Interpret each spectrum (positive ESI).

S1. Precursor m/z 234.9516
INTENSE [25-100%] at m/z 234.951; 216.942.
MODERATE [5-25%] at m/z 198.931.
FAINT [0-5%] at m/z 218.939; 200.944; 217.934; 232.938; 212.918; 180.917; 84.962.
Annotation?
Likely inorganic or metal-containing ion. This scan alone may not settle the call. It comes off at 0.0 min.

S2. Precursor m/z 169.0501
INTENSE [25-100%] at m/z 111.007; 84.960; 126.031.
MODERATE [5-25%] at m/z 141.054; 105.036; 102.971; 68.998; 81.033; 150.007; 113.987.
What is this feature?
[M+H]+ of C8H8O4; best candidate, uncertain: 2,6-Dimethoxyquinone, COC1=CC(=O)C=C(OC)C1=O. Class: Organooxygen compounds. It comes off at 1.4 min.
Peak formulas, by exact mass: 141.054 = C7H9O3+; 111.007 = C5H3O3+; 81.033 = C5H5O+; 68.998 = C3HO2+
Possible structures for C8H8O4 [M+H]+ (probability): 2,6-Dimethoxyquinone, COC1=CC(=O)C=C(OC)C1=O 51%; 2,5-Dimethoxy-1,4-benzoquinone, COC1=CC(=O)C(OC)=CC1=O 14%; 3,5-dimethoxycyclohexa-3,5-diene-1,2-dione, COC1=CC(=O)C(=O)C(OC)=C1 6%; 4,5-dimethoxycyclohexa-3,5-diene-1,2-dione, COC1=CC(=O)C(=O)C=C1OC 5%; 2,3-Dimethoxy-1,4-benzoquinone, COC1=C(OC)C(=O)C=CC1=O 3%; something else 21%

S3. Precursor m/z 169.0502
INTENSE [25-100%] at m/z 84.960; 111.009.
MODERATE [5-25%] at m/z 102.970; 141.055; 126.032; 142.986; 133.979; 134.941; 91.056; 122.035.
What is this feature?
Ion formula C8H9O4+; adduct and structure open. Much of the strong signal is not assigned to this ion. It comes off at 1.3 min.

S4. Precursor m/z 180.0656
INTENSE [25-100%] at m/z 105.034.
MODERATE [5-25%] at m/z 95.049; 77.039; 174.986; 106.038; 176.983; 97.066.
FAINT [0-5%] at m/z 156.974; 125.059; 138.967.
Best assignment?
Ion formula C9H10NO3+; adduct and structure open. This scan alone may not settle the call. It comes off at 1.5 min.
Peak formulas, by exact mass: 105.034 = C7H5O+; 97.066 = C6H9O+; 95.049 = C6H7O+; 77.039 = C6H5+

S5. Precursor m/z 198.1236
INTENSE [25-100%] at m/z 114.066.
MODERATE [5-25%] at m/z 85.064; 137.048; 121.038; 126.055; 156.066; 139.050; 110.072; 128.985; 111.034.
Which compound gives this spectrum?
Losses from the precursor: C3H9N to 139.050. Tentative formulas, best first: C9H16N3O2+ (score 0.27, explains 65%). It comes off at 0.3 min.

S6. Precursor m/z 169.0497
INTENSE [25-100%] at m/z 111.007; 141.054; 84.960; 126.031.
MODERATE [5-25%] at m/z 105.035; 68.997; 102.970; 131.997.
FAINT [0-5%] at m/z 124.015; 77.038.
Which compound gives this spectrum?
[M+H]+ of C8H8O4; best candidate, uncertain: 2,6-Dimethoxyquinone, COC1=CC(=O)C=C(OC)C1=O. Class: Organooxygen compounds. It comes off at 1.6 min.
Peak formulas, by exact mass: 141.054 = C7H9O3+; 111.007 = C5H3O3+; 105.035 = C7H5O+; 77.038 = C6H5+; 68.997 = C3HO2+
Possible structures for C8H8O4 [M+H]+ (probability): 2,6-Dimethoxyquinone, COC1=CC(=O)C=C(OC)C1=O 58%; 2,5-Dimethoxy-1,4-benzoquinone, COC1=CC(=O)C(OC)=CC1=O 14%; 4,5-dimethoxycyclohexa-3,5-diene-1,2-dione, COC1=CC(=O)C(=O)C=C1OC 5%; 3,5-dimethoxycyclohexa-3,5-diene-1,2-dione, COC1=CC(=O)C(=O)C(OC)=C1 4%; something else 19%

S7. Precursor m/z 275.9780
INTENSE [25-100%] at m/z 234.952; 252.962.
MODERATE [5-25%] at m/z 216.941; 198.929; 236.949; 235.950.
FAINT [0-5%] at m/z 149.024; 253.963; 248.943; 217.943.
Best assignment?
Likely inorganic or metal-containing ion. It comes off at 0.1 min.

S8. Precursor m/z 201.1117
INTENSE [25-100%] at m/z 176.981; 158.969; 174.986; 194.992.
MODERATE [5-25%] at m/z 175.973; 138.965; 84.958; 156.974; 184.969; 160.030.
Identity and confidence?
Ion formula probably C10H17O4+. This ion alone may not settle the call. Much of the strong signal is not assigned to this ion. It comes off at 1.7 min.

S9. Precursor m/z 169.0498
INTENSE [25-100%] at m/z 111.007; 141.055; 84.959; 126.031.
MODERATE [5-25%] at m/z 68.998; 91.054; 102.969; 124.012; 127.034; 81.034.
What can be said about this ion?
[M+H]+ of C8H8O4; best candidate, uncertain: 2,6-Dimethoxyquinone, COC1=CC(=O)C=C(OC)C1=O. Class: Organooxygen compounds. It comes off at 1.8 min.
Peak formulas, by exact mass: 141.055 = C7H9O3+; 111.007 = C5H3O3+; 91.054 = C7H7+; 81.034 = C5H5O+; 68.998 = C3HO2+
Possible structures for C8H8O4 [M+H]+ (probability): 2,6-Dimethoxyquinone, COC1=CC(=O)C=C(OC)C1=O 59%; 2,5-Dimethoxy-1,4-benzoquinone, COC1=CC(=O)C(OC)=CC1=O 14%; 4,5-dimethoxycyclohexa-3,5-diene-1,2-dione, COC1=CC(=O)C(=O)C=C1OC 5%; 3,5-dimethoxycyclohexa-3,5-diene-1,2-dione, COC1=CC(=O)C(=O)C(OC)=C1 4%; something else 18%

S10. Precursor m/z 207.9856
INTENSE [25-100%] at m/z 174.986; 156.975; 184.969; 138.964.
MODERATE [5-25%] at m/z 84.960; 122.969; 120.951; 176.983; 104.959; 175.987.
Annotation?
Likely inorganic or metal-containing ion. It comes off at 0.2 min.

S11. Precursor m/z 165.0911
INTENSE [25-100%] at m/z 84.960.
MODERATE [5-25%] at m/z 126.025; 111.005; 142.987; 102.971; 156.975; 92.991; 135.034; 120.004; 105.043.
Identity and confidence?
Ion formula probably C10H13O2+. This scan alone may not settle the call. Much of the strong signal is not assigned to this ion. It comes off at 1.6 min.

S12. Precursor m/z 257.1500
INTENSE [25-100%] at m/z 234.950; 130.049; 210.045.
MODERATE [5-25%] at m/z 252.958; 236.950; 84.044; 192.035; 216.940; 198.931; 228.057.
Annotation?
Ion formula probably C12H21N2O4+. This ion alone may not settle the call. Much of the strong signal is not assigned to this ion. It comes off at 1.4 min.

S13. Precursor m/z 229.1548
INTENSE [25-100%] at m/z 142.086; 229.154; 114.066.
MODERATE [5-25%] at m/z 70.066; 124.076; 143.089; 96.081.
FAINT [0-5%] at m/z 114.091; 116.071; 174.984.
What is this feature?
[M]+ of C11H21N2O3; best candidate, uncertain: Tmap, CC(C(=O)N1CCCC1C(=O)[O-])[N+](C)(C)C. This scan alone may not settle the call. It comes off at 0.3 min.
Peak formulas, by exact mass: 229.154 = C11H21N2O3+ precursor; 142.086 = C7H12NO2+; 124.076 = C7H10NO+; 114.091 = C6H12NO+; 96.081 = C6H10N+; 70.066 = C4H8N+
Possible structures for C11H20N2O3 [M]+ (probability): Tmap, CC(C(=O)N1CCCC1C(=O)[O-])[N+](C)(C)C 63%; something else 37%

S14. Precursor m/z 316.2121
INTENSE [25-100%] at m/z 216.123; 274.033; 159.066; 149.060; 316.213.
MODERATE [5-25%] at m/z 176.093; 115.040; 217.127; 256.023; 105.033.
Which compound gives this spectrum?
C16H30NO5+; most likely C16H29NO5 as [M+H]+. No structure assigned. It comes off at 1.5 min.
Peak formulas, by exact mass: 316.213 = C16H30NO5+ precursor; 216.123 = C10H18NO4+; 176.093 = C7H14NO4+; 159.066 = C7H11O4+; 149.060 = C9H9O2+; 115.040 = C5H7O3+; 105.033 = C7H5O+
Possible structures for C16H29NO5 [M+H]+ (probability): COC(=O)CCC(=O)OCCN1C(C)(C)CC(O)CC1(C)C 38%; C=C(CC(=O)OC)OOCCN1C(C)(C)CC(O)CC1(C)C 17%; something else 45%

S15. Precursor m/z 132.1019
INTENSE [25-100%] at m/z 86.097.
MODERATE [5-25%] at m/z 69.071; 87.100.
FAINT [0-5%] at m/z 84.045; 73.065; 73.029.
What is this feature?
Tentatively Leucine, CC(C)CC(N)C(=O)O or a related isomer (C6H13NO2, [M+H]+). Class: Carboxylic acids and derivatives. It comes off at 0.4 min.
Peak formulas, by exact mass: 86.097 = C5H12N+; 84.045 = C4H6NO+; 69.071 = C5H9+
Possible structures for C6H13NO2 [M+H]+ (probability): Leucine, CC(C)CC(N)C(=O)O 62%; Isoleucine, CCC(C)C(N)C(=O)O 5%; something else 33%

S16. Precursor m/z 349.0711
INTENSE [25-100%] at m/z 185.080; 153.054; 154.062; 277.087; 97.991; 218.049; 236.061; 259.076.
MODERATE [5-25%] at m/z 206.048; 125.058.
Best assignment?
Tentative formulas, best first: C12H17N2O8S+ (score 0.16, explains 95%). It comes off at 2.0 min.

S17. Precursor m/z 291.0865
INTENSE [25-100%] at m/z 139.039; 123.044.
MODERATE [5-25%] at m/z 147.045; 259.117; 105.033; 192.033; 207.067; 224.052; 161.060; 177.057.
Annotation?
Tentatively epicatechin, Oc1cc(O)c2c(c1)OC(c1ccc(O)c(O)c1)C(O)C2 or a related isomer (C15H14O6, [M+H]+). Class: Flavonoids. It comes off at 1.4 min.
Peak formulas, by exact mass: 207.067 = C11H11O4+; 177.057 = C10H9O3+; 161.060 = C10H9O2+; 147.045 = C9H7O2+; 139.039 = C7H7O3+; 123.044 = C7H7O2+; 105.033 = C7H5O+
Possible structures for C15H14O6 [M+H]+ (probability): epicatechin, Oc1cc(O)c2c(c1)OC(c1ccc(O)c(O)c1)C(O)C2 35%; 3`,4,4`,5,7-Pentahydroxyflavan, Oc1cc(O)c2c(c1)OC(c1ccc(O)c(O)c1)CC2O 4%; something else 61%

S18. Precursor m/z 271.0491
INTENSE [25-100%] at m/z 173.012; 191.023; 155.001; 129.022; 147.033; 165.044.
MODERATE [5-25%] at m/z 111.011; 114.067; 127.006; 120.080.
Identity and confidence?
Likely metal adduct ion. It comes off at 0.5 min.

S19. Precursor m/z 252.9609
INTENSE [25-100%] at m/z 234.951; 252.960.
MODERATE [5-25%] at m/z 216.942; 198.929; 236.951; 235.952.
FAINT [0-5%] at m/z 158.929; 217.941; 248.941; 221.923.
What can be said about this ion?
Likely inorganic or metal-containing ion. It comes off at 0.1 min.

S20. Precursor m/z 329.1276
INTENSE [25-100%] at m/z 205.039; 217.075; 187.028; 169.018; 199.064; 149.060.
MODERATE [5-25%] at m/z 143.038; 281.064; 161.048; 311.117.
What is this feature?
Likely metal adduct ion. It comes off at 1.0 min.

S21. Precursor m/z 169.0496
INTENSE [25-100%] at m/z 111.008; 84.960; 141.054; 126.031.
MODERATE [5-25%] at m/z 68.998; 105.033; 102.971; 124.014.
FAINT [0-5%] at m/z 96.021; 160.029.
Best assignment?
[M+H]+ of C8H8O4; best candidate, uncertain: 2,6-Dimethoxyquinone, COC1=CC(=O)C=C(OC)C1=O. It comes off at 1.5 min.
Peak formulas, by exact mass: 141.054 = C7H9O3+; 111.008 = C5H3O3+; 105.033 = C7H5O+; 68.998 = C3HO2+
Possible structures for C8H8O4 [M+H]+ (probability): 2,6-Dimethoxyquinone, COC1=CC(=O)C=C(OC)C1=O 59%; 2,5-Dimethoxy-1,4-benzoquinone, COC1=CC(=O)C(OC)=CC1=O 14%; 4,5-dimethoxycyclohexa-3,5-diene-1,2-dione, COC1=CC(=O)C(=O)C=C1OC 5%; 3,5-dimethoxycyclohexa-3,5-diene-1,2-dione, COC1=CC(=O)C(=O)C(OC)=C1 4%; something else 18%

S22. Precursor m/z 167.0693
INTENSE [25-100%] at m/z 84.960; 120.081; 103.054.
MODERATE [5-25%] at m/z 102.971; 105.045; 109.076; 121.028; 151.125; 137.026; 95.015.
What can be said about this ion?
Likely inorganic or metal-containing ion. This scan alone may not settle the call. It comes off at 0.6 min.

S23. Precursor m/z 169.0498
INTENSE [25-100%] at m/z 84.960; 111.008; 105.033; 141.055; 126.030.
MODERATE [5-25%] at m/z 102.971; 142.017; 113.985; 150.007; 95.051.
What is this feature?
Ion formula C8H9O4+; adduct and structure open. Class: Organooxygen compounds. It comes off at 1.4 min.
Peak formulas, by exact mass: 141.055 = C7H9O3+; 111.008 = C5H3O3+; 105.033 = C7H5O+; 95.051 = C6H7O+

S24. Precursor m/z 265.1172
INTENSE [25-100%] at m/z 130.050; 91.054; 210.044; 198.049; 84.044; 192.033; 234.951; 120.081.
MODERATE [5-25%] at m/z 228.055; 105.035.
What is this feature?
[M+H]+ of C13H16N2O4, probably Phenylacetylglutamine, NC(=O)CCC(NC(=O)Cc1ccccc1)C(=O)O. Class: Carboxylic acids and derivatives. It comes off at 1.6 min.
Peak formulas, by exact mass: 130.050 = C5H8NO3+ from *C(CCC(N)=O)C(=O)O; 120.081 = C8H10N+; 105.035 = C7H5O+; 91.054 = C7H7+ benzyl/tropylium; 84.044 = C4H6NO+
Possible structures for C13H16N2O4 [M+H]+ (probability): Phenylacetylglutamine, NC(=O)CCC(NC(=O)Cc1ccccc1)C(=O)O 73%; something else 27%

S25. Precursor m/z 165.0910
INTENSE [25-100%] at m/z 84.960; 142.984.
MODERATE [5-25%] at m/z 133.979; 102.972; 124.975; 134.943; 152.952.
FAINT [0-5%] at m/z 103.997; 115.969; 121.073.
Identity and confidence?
C10H13O2+; most likely C10H12O2 as [M+H]+. No structure assigned. Much of the strong signal is not assigned to this ion. It comes off at 1.3 min.

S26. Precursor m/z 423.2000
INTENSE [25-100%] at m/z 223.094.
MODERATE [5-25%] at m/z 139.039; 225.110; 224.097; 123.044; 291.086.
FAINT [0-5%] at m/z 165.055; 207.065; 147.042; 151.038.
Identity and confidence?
Ion formula probably C20H32NaO8+. Class: Macrolides and analogues. It comes off at 1.7 min.
Peak formulas, by exact mass: 291.086 = C13H16NaO6+; 225.110 = C10H18NaO4+; 223.094 = C10H16NaO4+; 165.055 = C9H9O3+

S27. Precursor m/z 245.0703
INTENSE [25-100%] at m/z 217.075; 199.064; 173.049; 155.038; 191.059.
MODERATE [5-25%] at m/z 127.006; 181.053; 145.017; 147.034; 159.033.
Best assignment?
Likely metal adduct ion. This scan alone may not settle the call. It comes off at 0.9 min.

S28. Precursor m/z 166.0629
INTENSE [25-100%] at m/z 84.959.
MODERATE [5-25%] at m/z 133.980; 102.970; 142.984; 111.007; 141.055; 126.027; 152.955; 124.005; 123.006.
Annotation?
Ion formula C10H9NNa+; adduct and structure open. This ion alone may not settle the call. Much of the strong signal is not assigned to this ion. It comes off at 1.4 min.

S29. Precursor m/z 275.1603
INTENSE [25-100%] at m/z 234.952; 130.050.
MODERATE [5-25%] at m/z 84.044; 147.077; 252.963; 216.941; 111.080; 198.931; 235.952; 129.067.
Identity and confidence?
C12H23N2O5+; most likely C12H22N2O5 as [M+H]+. No structure assigned. Much of the strong signal is not assigned to this ion. It comes off at 1.4 min.

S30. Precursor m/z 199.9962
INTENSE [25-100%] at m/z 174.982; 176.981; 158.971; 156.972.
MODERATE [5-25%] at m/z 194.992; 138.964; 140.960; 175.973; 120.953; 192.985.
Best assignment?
Likely inorganic or metal-containing ion. It comes off at 0.1 min.

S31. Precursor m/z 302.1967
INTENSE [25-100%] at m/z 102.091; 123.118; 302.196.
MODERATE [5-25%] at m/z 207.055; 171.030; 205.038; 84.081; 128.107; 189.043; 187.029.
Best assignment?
Ion formula probably C15H28NO5+. It comes off at 0.8 min.
Peak formulas, by exact mass: 302.196 = C15H28NO5+ precursor; 128.107 = C7H14NO+; 123.118 = C9H15+; 102.091 = C5H12NO+; 84.081 = C5H10N+
Possible structures for C15H27NO5 [M+H]+ (probability): CCON1C(C)(C)CC(OC(=O)CCC(=O)O)CC1(C)C 14%; CC1(C)CC(OC(=O)CCC(=O)O)CC(C)(C)N1CCO 9%; CC(CC=O)CN(C(=O)OC(C)(C)C)C(=O)OC(C)(C)C 4%; something else 73%

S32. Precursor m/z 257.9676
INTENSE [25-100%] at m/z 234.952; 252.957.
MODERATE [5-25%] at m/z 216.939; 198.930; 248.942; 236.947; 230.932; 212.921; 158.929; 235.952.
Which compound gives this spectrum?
Likely inorganic or metal-containing ion. It comes off at 0.0 min.

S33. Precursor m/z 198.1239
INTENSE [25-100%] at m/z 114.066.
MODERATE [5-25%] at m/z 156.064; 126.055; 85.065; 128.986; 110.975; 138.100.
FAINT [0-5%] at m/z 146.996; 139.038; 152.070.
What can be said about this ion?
Ion formula probably C9H16N3O2+. It comes off at 0.4 min.
Peak formulas, by exact mass: 152.070 = C8H10NO2+; 126.055 = C6H8NO2+; 114.066 = C4H8N3O+; 85.065 = C5H9O+

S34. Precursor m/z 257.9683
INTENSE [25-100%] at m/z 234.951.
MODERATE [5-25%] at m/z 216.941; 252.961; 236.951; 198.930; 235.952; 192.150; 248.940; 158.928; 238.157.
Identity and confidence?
Likely inorganic or metal-containing ion. It comes off at 1.2 min.

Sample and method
Sample origin: Homo sapiens
Acquired on: impact
Sample metadata: extract: methanol-water (1:1); method: C18 reverse phase, positive ESI, Bruker Maxis Impact; material: feces; clinical group: healthy
Title: SEED Grants - - Fecal
